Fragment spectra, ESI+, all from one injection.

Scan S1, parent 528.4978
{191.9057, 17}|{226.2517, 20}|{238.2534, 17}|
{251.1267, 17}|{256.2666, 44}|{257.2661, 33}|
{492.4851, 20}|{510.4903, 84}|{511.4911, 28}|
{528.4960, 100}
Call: Ion C32H66NO4+, likely [M+H]+ of C32H65NO4; structure open. It comes off at 549 s.

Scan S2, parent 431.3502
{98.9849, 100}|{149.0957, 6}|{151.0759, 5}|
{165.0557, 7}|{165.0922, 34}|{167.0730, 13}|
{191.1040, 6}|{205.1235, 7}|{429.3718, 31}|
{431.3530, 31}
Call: Best ion formula, uncertain: C28H47O3+. A better scan would help confirm this. Some main peaks are unassigned, so the spectrum may be mixed. It comes off at 550 s.

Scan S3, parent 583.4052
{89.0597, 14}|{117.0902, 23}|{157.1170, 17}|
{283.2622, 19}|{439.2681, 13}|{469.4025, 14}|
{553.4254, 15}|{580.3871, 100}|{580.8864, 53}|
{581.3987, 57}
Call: By mass alone: 89.0597 C4H9O2+. It comes off at 547 s.

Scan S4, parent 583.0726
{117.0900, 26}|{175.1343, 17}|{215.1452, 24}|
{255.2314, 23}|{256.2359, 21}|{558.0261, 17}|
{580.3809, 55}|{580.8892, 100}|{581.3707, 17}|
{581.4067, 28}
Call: Unassigned. It comes off at 545 s.

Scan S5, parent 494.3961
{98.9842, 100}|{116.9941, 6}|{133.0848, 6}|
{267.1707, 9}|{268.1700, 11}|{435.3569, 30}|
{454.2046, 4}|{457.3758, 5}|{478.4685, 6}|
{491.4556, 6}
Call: Best ion formula, uncertain: C26H57NO5P+. A better scan would help confirm this. It comes off at 543 s.
Fragment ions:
  98.9842: H4O4P+
  267.1707: C12H28O4P+
  435.3569: C24H52O4P+ (loss of C2H5NO)

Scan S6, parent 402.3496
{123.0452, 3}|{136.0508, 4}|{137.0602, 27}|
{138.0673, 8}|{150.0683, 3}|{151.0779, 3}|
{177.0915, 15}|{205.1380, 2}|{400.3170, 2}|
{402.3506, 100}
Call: By mass alone: 137.0602 C8H9O2+. Candidate ion formulas, none certain: C23H49NO2P+ (51% of fragment height). It comes off at 551 s.

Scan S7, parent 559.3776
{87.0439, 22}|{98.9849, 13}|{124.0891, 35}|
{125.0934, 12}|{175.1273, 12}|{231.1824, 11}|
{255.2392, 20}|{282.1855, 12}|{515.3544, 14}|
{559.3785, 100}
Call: By mass alone: 87.0439 C4H7O2+. It comes off at 548 s.

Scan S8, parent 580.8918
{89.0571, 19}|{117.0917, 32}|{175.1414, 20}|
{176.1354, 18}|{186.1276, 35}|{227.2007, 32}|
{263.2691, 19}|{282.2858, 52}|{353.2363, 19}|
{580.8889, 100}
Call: By mass alone: 117.0917 C6H13O2+. It comes off at 546 s.

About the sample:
Species: Homo sapiens
Acquired on: maXis impact HD
Material: stool (fecal swab)
Extract: 90% ethanol-water
Method: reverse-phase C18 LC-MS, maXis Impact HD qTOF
Dataset: American Gut Phase 1 - Metabolomics
